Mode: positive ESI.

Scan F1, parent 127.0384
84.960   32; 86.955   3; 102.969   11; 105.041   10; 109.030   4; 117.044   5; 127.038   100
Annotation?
Best ion formula, uncertain: C6H7O3+. This scan alone may not settle the call. Retention time: 0.6 min.

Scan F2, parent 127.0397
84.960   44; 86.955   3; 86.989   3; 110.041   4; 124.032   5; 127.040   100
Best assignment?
Best ion formula, uncertain: C6H7O3+. This scan alone may not settle the call. Retention time: 0.6 min.

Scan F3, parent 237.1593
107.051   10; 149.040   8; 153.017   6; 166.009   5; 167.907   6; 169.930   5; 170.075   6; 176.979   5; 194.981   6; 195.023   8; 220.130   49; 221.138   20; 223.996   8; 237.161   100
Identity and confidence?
Ion formula C13H21N2O2+; adduct and structure open. This scan alone may not settle the call. Retention time: 0.7 min.

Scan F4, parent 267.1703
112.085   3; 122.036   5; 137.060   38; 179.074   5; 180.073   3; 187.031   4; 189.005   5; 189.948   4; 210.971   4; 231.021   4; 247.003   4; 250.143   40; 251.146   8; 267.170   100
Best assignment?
C14H23N2O3+; most likely C14H22N2O3 as [M+H]+. No structure assigned. Confidence 0.82. Retention time: 1.0 min.
Assigned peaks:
  m/z 137.060 C8H9O2+
  m/z 250.143 C14H20NO3+ (NH3 lost)
  m/z 267.170 precursor
Possible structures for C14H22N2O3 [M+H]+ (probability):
  21% COc1cc(CCC(=O)NCCCCN)ccc1O
  79% something else

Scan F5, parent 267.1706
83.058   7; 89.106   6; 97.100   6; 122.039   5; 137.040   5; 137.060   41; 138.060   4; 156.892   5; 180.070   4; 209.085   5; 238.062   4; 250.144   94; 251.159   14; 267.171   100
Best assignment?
C14H23N2O3+; most likely C14H22N2O3 as [M+H]+. No structure assigned. This scan alone may not settle the call. Confidence 0.84. Retention time: 1.0 min.
Assigned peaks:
  m/z 97.100 C7H13+
  m/z 137.060 C8H9O2+
  m/z 250.144 C14H20NO3+ (NH3 lost)
  m/z 267.171 precursor
Possible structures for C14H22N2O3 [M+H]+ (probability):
  12% COc1cc(CCC(=O)NCCCCN)ccc1O
  3% N-(5-aminopentyl)-3-(3,4-dihydroxyphenyl)propanamide, NCCCCCNC(=O)CCc1ccc(O)c(O)c1
  85% something else

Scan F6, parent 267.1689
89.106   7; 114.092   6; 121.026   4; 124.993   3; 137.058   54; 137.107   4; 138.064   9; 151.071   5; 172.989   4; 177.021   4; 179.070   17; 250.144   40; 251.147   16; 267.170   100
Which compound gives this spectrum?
Best ion formula, uncertain: C14H23N2O3+. This scan alone may not settle the call. Retention time: 1.0 min.

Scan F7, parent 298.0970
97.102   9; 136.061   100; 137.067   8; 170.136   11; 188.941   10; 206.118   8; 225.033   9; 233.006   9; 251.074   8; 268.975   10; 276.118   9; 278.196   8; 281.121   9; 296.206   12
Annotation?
[M+H]+ of C11H15N5O3S; best candidate, uncertain: 5'-methylthioadenosine, CSCC1OC(n2cnc3c(N)ncnc32)C(O)C1O. This scan alone may not settle the call. Confidence 0.61. Retention time: 1.1 min.
Assigned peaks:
  m/z 97.102 C7H13+
  m/z 136.061 C5H6N5+
  m/z 225.033 C9H9N2O3S+ (C2H7N3 lost)
Possible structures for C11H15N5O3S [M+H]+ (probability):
  61% 5'-methylthioadenosine, CSCC1OC(n2cnc3c(N)ncnc32)C(O)C1O
  4% CSC1C(O)C(CO)OC1n1cnc2c(N)ncnc21
  4% CC1(n2cnc3c(N)ncnc32)OC(CO)C(O)C1S
  31% something else

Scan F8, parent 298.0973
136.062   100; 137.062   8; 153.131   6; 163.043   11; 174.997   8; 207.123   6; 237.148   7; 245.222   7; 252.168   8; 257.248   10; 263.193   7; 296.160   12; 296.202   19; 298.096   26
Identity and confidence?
Tentatively 5'-methylthioadenosine, CSCC1OC(n2cnc3c(N)ncnc32)C(O)C1O or a related isomer (C11H15N5O3S, [M+H]+). Likely class: 5'-deoxyribonucleosides. Confidence 0.56. Retention time: 1.1 min.
Assigned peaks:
  m/z 136.062 C5H6N5+
  m/z 163.043 C6H11O3S+
  m/z 207.123 C10H15N4O+ (CHNO2S lost)
  m/z 298.096 precursor
Possible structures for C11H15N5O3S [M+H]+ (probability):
  36% 5'-methylthioadenosine, CSCC1OC(n2cnc3c(N)ncnc32)C(O)C1O
  9% CC1(n2cnc3c(N)ncnc32)OC(CO)C(O)C1S
  8% CSC1C(O)C(CO)OC1n1cnc2c(N)ncnc21
  47% something else

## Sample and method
Organism: Homo sapiens
Mass spectrometer: impact
Run details: extract: ethanol-water (9:1); method: C18 reverse phase, ESI positive, Maxis Impact HD; time: day 24; clinical group: healthy; material: feces
Dataset: Malawi Legume Study
